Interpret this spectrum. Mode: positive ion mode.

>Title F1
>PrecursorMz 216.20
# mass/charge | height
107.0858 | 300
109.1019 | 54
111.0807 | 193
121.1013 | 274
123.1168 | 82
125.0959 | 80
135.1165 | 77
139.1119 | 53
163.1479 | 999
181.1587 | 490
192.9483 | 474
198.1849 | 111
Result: No annotation. Retention 207 s.

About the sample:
Acquired on: qExactive
This injection: run type: blank; method: C18 reversed phase, positive mode, QExactive, data-dependent MS/MS
Data set: Fermentation Festival Samples GNPS
MassIVE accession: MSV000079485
